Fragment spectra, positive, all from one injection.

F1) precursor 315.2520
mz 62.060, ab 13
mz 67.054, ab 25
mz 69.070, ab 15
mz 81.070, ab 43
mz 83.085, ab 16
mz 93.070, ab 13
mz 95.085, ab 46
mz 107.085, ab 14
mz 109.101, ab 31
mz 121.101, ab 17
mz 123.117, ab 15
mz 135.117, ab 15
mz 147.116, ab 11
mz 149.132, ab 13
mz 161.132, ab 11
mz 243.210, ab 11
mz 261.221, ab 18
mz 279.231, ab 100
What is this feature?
Ion C18H35O4+, likely [M+H]+ of C18H34O4; structure open. Retention time: 333 s.
Annotated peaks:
- m/z 279.231 C18H31O2+ loss of 2 H2O
- m/z 261.221 C18H29O+ loss of 3 H2O
- m/z 243.210 C18H27+ loss of H8O4
- m/z 161.132 C12H17+
- m/z 149.132 C11H17+
- m/z 147.116 C11H15+
- m/z 135.117 C10H15+
- m/z 123.117 C9H15+
- m/z 109.101 C8H13+
- m/z 107.085 C8H11+
- m/z 95.085 C7H11+
- m/z 93.070 C7H9+
- m/z 83.085 C6H11+
- m/z 81.070 C6H9+
- m/z 69.070 C5H9+
- m/z 67.054 C5H7+
Chance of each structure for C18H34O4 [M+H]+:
- 18-hydroxy-(9,10)-epoxy-octadecanoate, O=C(O)CCCCCCCC1OC1CCCCCCCCO 0.10
- not listed 0.90

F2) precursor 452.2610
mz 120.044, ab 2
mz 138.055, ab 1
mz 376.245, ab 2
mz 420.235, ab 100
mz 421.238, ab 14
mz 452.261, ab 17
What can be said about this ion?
Ion formula probably C22H39NNaO7+. Retention time: 340 s.
Annotated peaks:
- m/z 452.261 precursor
- m/z 420.235 C21H35NNaO6+ loss of CH4O

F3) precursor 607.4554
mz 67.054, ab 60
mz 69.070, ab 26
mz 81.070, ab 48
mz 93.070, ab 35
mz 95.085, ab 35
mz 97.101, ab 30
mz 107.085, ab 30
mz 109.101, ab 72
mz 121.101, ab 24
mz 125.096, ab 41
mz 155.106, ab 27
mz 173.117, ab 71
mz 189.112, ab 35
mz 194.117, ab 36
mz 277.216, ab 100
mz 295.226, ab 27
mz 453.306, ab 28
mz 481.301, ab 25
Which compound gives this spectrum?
Ion formula probably C36H63O7+. This ion alone may not settle the call. Retention time: 347 s.
Annotated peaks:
- m/z 295.226 C18H31O3+
- m/z 277.216 C18H29O2+
- m/z 189.112 C9H17O4+
- m/z 173.117 C9H17O3+
- m/z 155.106 C9H15O2+
- m/z 125.096 C8H13O+
- m/z 109.101 C8H13+
- m/z 107.085 C8H11+
- m/z 97.101 C7H13+
- m/z 95.085 C7H11+
- m/z 93.070 C7H9+
- m/z 81.070 C6H9+
- m/z 69.070 C5H9+
- m/z 67.054 C5H7+

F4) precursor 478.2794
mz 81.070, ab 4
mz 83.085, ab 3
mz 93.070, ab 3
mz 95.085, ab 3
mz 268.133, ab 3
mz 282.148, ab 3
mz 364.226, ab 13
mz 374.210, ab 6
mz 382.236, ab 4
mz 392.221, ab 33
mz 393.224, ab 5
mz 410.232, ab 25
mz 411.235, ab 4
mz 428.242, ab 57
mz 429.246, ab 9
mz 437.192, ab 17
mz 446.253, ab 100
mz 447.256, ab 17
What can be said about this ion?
Ion formula probably C26H40NO7+. Retention time: 349 s.
Annotated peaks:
- m/z 446.253 C25H36NO6+ loss of CH4O
- m/z 428.242 C25H34NO5+ loss of CH6O2
- m/z 410.232 C25H32NO4+ loss of CH8O3
- m/z 392.221 C25H30NO3+ loss of CH10O4
- m/z 374.210 C25H28NO2+
- m/z 364.226 C24H30NO2+

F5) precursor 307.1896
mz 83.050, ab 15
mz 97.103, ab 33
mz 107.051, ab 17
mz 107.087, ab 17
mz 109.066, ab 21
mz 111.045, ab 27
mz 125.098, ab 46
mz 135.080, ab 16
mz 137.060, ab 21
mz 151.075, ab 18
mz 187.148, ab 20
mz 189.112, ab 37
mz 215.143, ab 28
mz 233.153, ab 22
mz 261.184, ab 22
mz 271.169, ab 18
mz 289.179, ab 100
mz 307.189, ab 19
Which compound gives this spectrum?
Tentatively the lipid FA 18:5;O2 (C18H26O4, [M+H]+). Retention time: 332 s.
Annotated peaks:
- m/z 307.189 precursor
- m/z 289.179 C18H25O3+ loss of H2O
- m/z 271.169 C18H23O2+ loss of 2 H2O
- m/z 261.184 C17H25O2+ loss of CH2O2
- m/z 233.153 C15H21O2+ loss of C3H6O2
- m/z 215.143 C15H19O+ loss of C3H8O3
- m/z 189.112 C9H17O4+
- m/z 187.148 C14H19+
- m/z 151.075 C9H11O2+
- m/z 137.060 C8H9O2+
- m/z 135.080 C9H11O+

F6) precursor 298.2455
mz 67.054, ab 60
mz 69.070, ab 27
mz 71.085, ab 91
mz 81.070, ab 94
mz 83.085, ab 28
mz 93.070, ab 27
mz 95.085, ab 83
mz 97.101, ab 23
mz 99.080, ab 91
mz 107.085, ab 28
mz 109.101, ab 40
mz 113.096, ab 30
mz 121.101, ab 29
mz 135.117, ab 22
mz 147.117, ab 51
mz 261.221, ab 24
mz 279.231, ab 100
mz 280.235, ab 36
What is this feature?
Composition C18H33O3+; not identified further. The selected precursor is its M+1 isotope peak. Retention time: 338 s.

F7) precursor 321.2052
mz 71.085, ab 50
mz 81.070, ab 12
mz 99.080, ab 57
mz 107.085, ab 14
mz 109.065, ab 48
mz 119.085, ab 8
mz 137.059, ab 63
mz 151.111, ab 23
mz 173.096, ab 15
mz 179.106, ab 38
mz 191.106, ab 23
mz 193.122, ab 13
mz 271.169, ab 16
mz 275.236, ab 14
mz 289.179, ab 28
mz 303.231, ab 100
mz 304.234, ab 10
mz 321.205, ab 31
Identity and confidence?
Composition C19H29O4+; not identified further. Retention time: 334 s.
Annotated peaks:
- m/z 321.205 precursor
- m/z 289.179 C18H25O3+ loss of CH4O
- m/z 271.169 C18H23O2+ loss of CH6O2
- m/z 193.122 C12H17O2+
- m/z 191.106 C12H15O2+
- m/z 179.106 C11H15O2+
- m/z 173.096 C12H13O+
- m/z 151.111 C10H15O+
- m/z 137.059 C8H9O2+
- m/z 119.085 C9H11+
- m/z 109.065 C7H9O+
- m/z 107.085 C8H11+
- m/z 99.080 C6H11O+
- m/z 81.070 C6H9+
- m/z 71.085 C5H11+

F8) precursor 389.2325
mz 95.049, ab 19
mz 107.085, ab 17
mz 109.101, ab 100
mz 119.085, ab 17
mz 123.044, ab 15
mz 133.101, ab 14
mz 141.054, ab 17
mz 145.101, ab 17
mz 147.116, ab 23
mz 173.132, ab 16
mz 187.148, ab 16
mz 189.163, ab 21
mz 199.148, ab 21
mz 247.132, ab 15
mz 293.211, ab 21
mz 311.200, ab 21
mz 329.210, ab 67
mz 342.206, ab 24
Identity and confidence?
Ion C23H33O5+, likely [M+H]+ of C23H32O5; structure open. Class: Prenol lipids. Retention time: 333 s.
Annotated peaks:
- m/z 329.210 C21H29O3+ loss of C2H4O2
- m/z 311.200 C21H27O2+ loss of C2H6O3
- m/z 293.211 C18H29O3+ loss of C5H4O2
- m/z 247.132 C15H19O3+
- m/z 199.148 C15H19+
- m/z 189.163 C14H21+
- m/z 187.148 C14H19+
- m/z 173.132 C13H17+
- m/z 147.116 C11H15+
- m/z 145.101 C11H13+
- m/z 141.054 C7H9O3+
- m/z 123.044 C7H7O2+
- m/z 119.085 C9H11+
- m/z 109.101 C8H13+
- m/z 107.085 C8H11+
- m/z 95.049 C6H7O+

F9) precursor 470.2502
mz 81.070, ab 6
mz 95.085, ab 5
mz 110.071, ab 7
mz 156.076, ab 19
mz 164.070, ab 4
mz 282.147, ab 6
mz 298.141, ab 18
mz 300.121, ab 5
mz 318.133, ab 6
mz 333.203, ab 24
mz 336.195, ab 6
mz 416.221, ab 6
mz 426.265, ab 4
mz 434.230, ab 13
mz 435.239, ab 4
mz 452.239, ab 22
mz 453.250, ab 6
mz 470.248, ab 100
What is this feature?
Ion formula probably C25H37NNaO6+. Retention time: 340 s.
Annotated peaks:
- m/z 470.248 precursor
- m/z 452.239 C25H35NNaO5+ loss of H2O
- m/z 336.195 C22H26NO2+
- m/z 333.203 C18H30NaO4+
- m/z 318.133 C17H20NO5+
- m/z 298.141 C16H21NNaO3+
- m/z 164.070 C9H10NO2+
- m/z 95.085 C7H11+
- m/z 81.070 C6H9+

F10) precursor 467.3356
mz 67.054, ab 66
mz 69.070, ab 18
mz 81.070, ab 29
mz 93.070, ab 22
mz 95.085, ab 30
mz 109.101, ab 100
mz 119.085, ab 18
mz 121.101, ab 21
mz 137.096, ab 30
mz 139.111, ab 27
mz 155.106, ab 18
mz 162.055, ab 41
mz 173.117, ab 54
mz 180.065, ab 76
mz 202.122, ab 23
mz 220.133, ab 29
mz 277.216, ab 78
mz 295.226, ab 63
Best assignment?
Ion formula probably C27H47O6+. Retention time: 347 s.
Annotated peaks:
- m/z 295.226 C18H31O3+
- m/z 277.216 C18H29O2+
- m/z 173.117 C9H17O3+
- m/z 155.106 C9H15O2+
- m/z 139.111 C9H15O+
- m/z 137.096 C9H13O+
- m/z 119.085 C9H11+
- m/z 109.101 C8H13+
- m/z 95.085 C7H11+
- m/z 93.070 C7H9+
- m/z 81.070 C6H9+
- m/z 69.070 C5H9+
- m/z 67.054 C5H7+

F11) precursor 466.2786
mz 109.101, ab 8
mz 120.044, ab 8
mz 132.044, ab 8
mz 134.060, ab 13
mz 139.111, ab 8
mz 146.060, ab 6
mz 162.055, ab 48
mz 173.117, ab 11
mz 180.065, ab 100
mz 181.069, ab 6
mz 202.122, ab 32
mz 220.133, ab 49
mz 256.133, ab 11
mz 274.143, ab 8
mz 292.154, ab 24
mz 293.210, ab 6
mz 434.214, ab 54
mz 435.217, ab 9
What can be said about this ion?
Ion C25H40NO7+, likely [M+H]+ of C25H39NO7; structure open. Retention time: 345 s.
Annotated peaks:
- m/z 293.210 C18H29O3+
- m/z 292.154 C16H22NO4+
- m/z 274.143 C16H20NO3+
- m/z 256.133 C16H18NO2+
- m/z 220.133 C13H18NO2+
- m/z 202.122 C13H16NO+
- m/z 180.065 C9H10NO3+
- m/z 173.117 C9H17O3+
- m/z 162.055 C9H8NO2+
- m/z 146.060 C9H8NO+
- m/z 139.111 C9H15O+
- m/z 134.060 C8H8NO+
- m/z 132.044 C8H6NO+
- m/z 120.044 C7H6NO+
- m/z 109.101 C8H13+

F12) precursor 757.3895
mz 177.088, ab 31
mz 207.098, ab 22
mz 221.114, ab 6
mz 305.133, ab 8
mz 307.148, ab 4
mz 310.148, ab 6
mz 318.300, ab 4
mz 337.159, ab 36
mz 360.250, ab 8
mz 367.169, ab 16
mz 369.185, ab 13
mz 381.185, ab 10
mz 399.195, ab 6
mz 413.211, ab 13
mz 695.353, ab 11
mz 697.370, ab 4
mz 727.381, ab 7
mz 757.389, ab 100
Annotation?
Mass differences fit CH2O to 727.381. Formula: undetermined. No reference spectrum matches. Retention time: 351 s.

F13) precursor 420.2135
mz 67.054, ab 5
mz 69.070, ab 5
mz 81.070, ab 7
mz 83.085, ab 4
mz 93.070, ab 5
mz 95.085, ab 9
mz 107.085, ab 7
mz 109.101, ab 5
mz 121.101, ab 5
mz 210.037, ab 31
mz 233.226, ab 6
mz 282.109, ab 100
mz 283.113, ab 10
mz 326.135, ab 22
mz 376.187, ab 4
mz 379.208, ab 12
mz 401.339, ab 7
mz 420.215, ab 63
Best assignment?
Ion C24H31NNaO4+, likely [M+Na]+ of C24H31NO4; structure open. This ion alone may not settle the call. Retention time: 349 s.
Annotated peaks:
- m/z 420.215 precursor
- m/z 376.187 C22H27NNaO3+ loss of C2H4O
- m/z 326.135 C17H21NNaO4+ loss of C7H10
- m/z 282.109 C15H17NNaO3+
- m/z 109.101 C8H13+
- m/z 107.085 C8H11+
- m/z 95.085 C7H11+
- m/z 93.070 C7H9+
- m/z 83.085 C6H11+
- m/z 81.070 C6H9+
- m/z 69.070 C5H9+
- m/z 67.054 C5H7+

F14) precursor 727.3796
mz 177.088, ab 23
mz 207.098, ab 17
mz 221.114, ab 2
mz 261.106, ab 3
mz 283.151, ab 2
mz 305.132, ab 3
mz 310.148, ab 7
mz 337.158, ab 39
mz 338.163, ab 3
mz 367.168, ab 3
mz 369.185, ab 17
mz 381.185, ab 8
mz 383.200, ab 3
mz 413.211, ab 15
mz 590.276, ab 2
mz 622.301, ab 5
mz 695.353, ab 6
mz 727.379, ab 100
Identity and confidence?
Ion formula probably C27H52N12NaO10+. Retention time: 346 s.
Annotated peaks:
- m/z 727.379 precursor
- m/z 695.353 C26H48N12NaO9+ loss of CH4O
- m/z 622.301 C23H41N11NaO8+
- m/z 310.148 C11H21N5NaO4+
Chance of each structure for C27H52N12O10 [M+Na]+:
- COCN(COC)c1nc(N(COC)COC)nc(N(COC)CN(COC)c2nc(N(COC)COC)nc(N(COC)COC)n2)n1 0.46
- not listed 0.54

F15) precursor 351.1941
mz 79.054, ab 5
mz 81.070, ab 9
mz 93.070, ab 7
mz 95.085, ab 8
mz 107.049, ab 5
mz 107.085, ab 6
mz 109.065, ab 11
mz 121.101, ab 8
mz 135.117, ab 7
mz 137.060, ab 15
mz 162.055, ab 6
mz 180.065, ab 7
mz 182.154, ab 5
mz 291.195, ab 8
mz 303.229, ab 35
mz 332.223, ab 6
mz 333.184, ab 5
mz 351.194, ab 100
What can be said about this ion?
Ion formula probably C23H27O3+. A better scan would help confirm this. Retention time: 348 s.
Annotated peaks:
- m/z 351.194 precursor
- m/z 333.184 C23H25O2+ loss of H2O
- m/z 137.060 C8H9O2+
- m/z 135.117 C10H15+
- m/z 109.065 C7H9O+
- m/z 107.085 C8H11+
- m/z 107.049 C7H7O+
- m/z 95.085 C7H11+
- m/z 93.070 C7H9+
- m/z 81.070 C6H9+
- m/z 79.054 C6H7+

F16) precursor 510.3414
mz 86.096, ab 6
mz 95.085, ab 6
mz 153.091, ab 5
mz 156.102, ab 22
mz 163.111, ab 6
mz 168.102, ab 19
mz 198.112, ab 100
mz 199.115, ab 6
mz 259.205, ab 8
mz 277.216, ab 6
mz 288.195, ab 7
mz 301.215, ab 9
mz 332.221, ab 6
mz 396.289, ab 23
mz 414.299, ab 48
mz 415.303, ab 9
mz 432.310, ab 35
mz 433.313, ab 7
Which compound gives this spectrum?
Ion C28H48NO7+, likely [M+H]+ of C28H47NO7; structure open. Retention time: 331 s.
Annotated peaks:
- m/z 432.310 C26H42NO4+ loss of C2H6O3
- m/z 414.299 C26H40NO3+ loss of C2H8O4
- m/z 396.289 C26H38NO2+
- m/z 332.221 C20H30NO3+
- m/z 301.215 C20H29O2+
- m/z 288.195 C18H26NO2+
- m/z 277.216 C18H29O2+
- m/z 259.205 C18H27O+
- m/z 198.112 C10H16NO3+
- m/z 168.102 C9H14NO2+
- m/z 163.111 C11H15O+
- m/z 156.102 C8H14NO2+
- m/z 153.091 C9H13O2+
- m/z 95.085 C7H11+
- m/z 86.096 C5H12N+

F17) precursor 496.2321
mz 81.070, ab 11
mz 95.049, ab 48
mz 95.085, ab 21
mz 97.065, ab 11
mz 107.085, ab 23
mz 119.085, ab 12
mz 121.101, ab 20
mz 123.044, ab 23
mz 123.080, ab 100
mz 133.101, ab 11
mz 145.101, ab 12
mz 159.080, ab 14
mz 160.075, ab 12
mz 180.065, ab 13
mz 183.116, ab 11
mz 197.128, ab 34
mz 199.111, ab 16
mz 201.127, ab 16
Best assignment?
Ion formula probably C28H34NO7+. Retention time: 342 s.
Annotated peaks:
- m/z 201.127 C14H17O+
- m/z 199.111 C14H15O+
- m/z 183.116 C14H15+
- m/z 180.065 C9H10NO3+
- m/z 160.075 C10H10NO+
- m/z 159.080 C11H11O+
- m/z 145.101 C11H13+
- m/z 123.080 C8H11O+
- m/z 123.044 C7H7O2+
- m/z 119.085 C9H11+
- m/z 107.085 C8H11+
- m/z 97.065 C6H9O+
- m/z 95.085 C7H11+
- m/z 95.049 C6H7O+
- m/z 81.070 C6H9+
Chance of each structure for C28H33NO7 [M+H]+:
- CC12CCC(=O)C=C1CCC1C2CCC2(C)C(C(=O)COC(=O)Oc3ccc([N+](=O)[O-])cc3)CCC12 0.14
- not listed 0.86

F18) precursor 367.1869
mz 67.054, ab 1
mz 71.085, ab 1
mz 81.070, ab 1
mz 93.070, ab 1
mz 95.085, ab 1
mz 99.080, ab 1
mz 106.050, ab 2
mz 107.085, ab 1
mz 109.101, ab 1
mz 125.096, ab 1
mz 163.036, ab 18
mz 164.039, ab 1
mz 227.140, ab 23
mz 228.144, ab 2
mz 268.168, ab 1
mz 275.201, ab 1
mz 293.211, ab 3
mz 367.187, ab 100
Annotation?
Ion C21H28NaO4+, likely [M+Na]+ of C21H28O4; structure open. Retention time: 340 s.
Annotated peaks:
- m/z 367.187 precursor
- m/z 227.140 C14H20NaO+
- m/z 163.036 C7H8NaO3+
- m/z 99.080 C6H11O+
- m/z 81.070 C6H9+
- m/z 71.085 C5H11+
Chance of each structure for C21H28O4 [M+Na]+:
- CC1CC(=O)C2=C(O1)OC1(C)CCC3C(C)(C)C=CC(=O)C3(C)C1C2 0.16
- CC1CC2=C(CC3C(C)(CCC4C(C)(C)C=CC(=O)C43C)O2)C(=O)O1 0.09
- CC(C=O)=CCCC(C)C1=CCC2(C)OC3=C(CC12)C(=O)CCC3O 0.05
- not listed 0.70

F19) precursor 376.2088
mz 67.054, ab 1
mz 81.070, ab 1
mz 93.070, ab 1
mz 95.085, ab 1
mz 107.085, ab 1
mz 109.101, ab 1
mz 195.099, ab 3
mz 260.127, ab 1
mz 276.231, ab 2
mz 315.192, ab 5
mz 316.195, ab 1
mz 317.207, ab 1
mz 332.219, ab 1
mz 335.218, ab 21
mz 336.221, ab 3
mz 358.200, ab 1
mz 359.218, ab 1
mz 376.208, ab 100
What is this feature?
Ion formula probably C19H31NNaO5+. This ion alone may not settle the call. Retention time: 349 s.

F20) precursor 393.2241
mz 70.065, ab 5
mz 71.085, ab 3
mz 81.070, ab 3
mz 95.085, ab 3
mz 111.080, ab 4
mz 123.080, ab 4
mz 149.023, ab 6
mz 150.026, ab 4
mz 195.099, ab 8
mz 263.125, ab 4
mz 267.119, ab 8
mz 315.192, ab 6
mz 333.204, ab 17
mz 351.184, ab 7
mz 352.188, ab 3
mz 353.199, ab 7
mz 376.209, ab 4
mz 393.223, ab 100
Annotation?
Mass differences fit C2H4O2 to 333.204. Fragments with one fitting formula: 123.080 C8H11O+, 111.080 C7H11O+, 95.085 C7H11+, 81.070 C6H9+, 71.085 C5H11+, 70.065 C4H8N+. Often a marker: 70.065 (proline immonium); isomers are possible. Formula: undetermined. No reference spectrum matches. Retention time: 337 s.

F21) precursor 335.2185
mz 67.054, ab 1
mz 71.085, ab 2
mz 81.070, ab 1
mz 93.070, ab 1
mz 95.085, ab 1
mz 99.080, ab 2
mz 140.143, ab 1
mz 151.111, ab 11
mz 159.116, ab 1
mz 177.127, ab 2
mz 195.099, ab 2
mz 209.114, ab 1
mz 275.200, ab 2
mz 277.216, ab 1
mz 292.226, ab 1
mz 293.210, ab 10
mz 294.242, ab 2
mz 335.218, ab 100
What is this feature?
Ion formula probably C18H32NaO4+. Retention time: 346 s.
Annotated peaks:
- m/z 335.218 precursor
- m/z 293.210 C18H29O3+ loss of H3NaO
- m/z 277.216 C18H29O2+ loss of H3NaO2
- m/z 275.200 C18H27O2+ loss of H5NaO2
- m/z 209.114 C10H18NaO3+
- m/z 195.099 C9H16NaO3+
- m/z 177.127 C12H17O+
- m/z 159.116 C12H15+
- m/z 151.111 C10H15O+
- m/z 99.080 C6H11O+
- m/z 95.085 C7H11+
- m/z 93.070 C7H9+
- m/z 81.070 C6H9+
- m/z 71.085 C5H11+
- m/z 67.054 C5H7+

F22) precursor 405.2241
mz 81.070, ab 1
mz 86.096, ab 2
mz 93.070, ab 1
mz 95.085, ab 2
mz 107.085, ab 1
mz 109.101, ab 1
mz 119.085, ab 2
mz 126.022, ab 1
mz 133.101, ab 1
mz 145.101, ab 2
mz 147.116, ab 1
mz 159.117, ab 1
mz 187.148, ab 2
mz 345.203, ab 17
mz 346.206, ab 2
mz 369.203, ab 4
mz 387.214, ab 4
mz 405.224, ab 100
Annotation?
Mass differences fit H2O to 387.214, 2 H2O to 369.203, C2H4O2 to 345.203. Fragments with one fitting formula: 159.117 C12H15+, 147.116 C11H15+, 145.101 C11H13+, 119.085 C9H11+, 109.101 C8H13+, 107.085 C8H11+, 95.085 C7H11+, 93.070 C7H9+, 86.096 C5H12N+, 81.070 C6H9+. Formula: undetermined. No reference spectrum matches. Retention time: 341 s.

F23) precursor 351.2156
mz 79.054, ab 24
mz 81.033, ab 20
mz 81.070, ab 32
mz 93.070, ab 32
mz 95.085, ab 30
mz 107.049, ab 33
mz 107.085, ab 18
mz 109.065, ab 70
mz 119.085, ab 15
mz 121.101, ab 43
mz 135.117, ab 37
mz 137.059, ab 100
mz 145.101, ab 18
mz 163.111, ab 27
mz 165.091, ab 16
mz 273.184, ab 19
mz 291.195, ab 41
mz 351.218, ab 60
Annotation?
Mass differences fit C2H4O2 to 291.195. Ranked ion formulas (unconfirmed): C20H31O5+ (score 0.86, explains 100%). If C20H31O5+: peaks explained: 291.195 C18H27O3+, 273.184 C18H25O2+, 165.091 C10H13O2+, 163.111 C11H15O+, 145.101 C11H13+, 137.059 C8H9O2+, 135.117 C10H15+, 119.085 C9H11+, 109.065 C7H9O+, 107.085 C8H11+, 107.049 C7H7O+, 95.085 C7H11+, 93.070 C7H9+, 81.070 C6H9+, 81.033 C5H5O+, 79.054 C6H7+. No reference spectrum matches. Retention time: 344 s.

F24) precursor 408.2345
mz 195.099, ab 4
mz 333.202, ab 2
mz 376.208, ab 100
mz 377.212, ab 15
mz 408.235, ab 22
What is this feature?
Ion C20H35NNaO6+, likely [M+Na]+ of C20H35NO6; structure open. Retention time: 346 s.
Annotated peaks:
- m/z 408.235 precursor
- m/z 376.208 C19H31NNaO5+ loss of CH4O
- m/z 195.099 C9H16NaO3+

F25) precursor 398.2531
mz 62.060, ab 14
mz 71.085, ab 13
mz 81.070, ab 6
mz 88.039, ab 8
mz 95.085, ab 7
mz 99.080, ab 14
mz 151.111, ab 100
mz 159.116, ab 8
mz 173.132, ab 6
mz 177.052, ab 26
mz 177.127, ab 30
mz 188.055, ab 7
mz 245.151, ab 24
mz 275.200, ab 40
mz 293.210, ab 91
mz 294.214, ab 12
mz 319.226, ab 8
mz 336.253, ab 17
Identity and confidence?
Ion C21H36NO6+, likely [M+H]+ of C21H35NO6; structure open. Retention time: 338 s.
Annotated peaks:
- m/z 336.253 C20H34NO3+ loss of CH2O3
- m/z 319.226 C20H31O3+ loss of CH5NO3
- m/z 293.210 C18H29O3+
- m/z 275.200 C18H27O2+
- m/z 188.055 C7H10NO5+
- m/z 177.127 C12H17O+
- m/z 173.132 C13H17+
- m/z 159.116 C12H15+
- m/z 151.111 C10H15O+
- m/z 99.080 C6H11O+
- m/z 95.085 C7H11+
- m/z 88.039 C3H6NO2+
- m/z 81.070 C6H9+
- m/z 71.085 C5H11+
- m/z 62.060 C2H8NO+

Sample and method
Organism: Alternaria
Acquired on: Q Exactive
Extract: ethyl acetate
Method: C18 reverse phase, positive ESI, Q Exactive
Material: fungal culture extract
Time: 3 weeks
Project: Chemical and Genetic Fungal Diversity
